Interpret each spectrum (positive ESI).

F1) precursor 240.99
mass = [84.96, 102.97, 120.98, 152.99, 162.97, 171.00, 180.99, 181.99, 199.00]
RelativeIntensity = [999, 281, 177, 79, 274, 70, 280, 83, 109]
Likely inorganic or metal-containing ion. Retention 141 s.

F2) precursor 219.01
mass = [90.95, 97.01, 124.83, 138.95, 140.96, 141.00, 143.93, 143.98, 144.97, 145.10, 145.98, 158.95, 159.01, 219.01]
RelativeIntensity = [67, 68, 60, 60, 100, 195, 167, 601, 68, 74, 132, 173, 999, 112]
Likely inorganic or metal-containing ion. This scan alone may not settle the call. Retention 145 s.

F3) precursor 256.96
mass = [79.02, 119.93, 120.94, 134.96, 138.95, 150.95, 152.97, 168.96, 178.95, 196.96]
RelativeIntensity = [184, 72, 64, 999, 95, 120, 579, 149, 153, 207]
Likely inorganic or metal-containing ion. Retention 37 s.

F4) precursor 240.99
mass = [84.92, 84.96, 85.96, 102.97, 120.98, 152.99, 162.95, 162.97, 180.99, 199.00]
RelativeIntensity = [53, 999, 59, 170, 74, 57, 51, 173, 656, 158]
Likely inorganic or metal-containing ion. Retention 39 s.

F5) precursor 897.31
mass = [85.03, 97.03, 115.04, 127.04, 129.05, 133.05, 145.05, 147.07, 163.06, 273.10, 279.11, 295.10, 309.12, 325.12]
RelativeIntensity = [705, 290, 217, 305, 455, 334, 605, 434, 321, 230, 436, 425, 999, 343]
Best ion formula, uncertain: C34H57O27+. Retention 182 s.

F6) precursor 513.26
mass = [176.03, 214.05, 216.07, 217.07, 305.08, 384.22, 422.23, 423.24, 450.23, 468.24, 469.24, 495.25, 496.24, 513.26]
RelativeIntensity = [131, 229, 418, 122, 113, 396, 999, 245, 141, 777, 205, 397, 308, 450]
Ion C28H37N2O7+, likely [M+H]+ of C28H36N2O7; structure open. Retention 181 s.
Candidates for C28H36N2O7 [M+H]+, with the chance of each: 0.11 CC(C)=CCCC1(C)Oc2cc3c(c4c2C2C(O4)C(C)(O)CCC21)CN(C(CCC(N)=O)C(=O)O)C3=O (in silico); 0.89 none of these

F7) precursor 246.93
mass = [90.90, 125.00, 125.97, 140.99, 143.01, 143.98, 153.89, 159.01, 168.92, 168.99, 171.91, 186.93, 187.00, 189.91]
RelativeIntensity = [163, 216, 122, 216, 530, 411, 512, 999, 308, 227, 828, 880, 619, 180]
Likely inorganic or metal-containing ion. This scan alone may not settle the call. Retention 158 s.

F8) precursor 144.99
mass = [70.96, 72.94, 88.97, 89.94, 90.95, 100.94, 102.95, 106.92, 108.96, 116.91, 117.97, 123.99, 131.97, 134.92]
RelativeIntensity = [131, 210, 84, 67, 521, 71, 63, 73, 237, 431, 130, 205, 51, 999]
Likely inorganic or metal-containing ion. Retention 46 s.

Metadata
MS platform: Maxis II HD Bruker q-TOF
Run type: standard
Title: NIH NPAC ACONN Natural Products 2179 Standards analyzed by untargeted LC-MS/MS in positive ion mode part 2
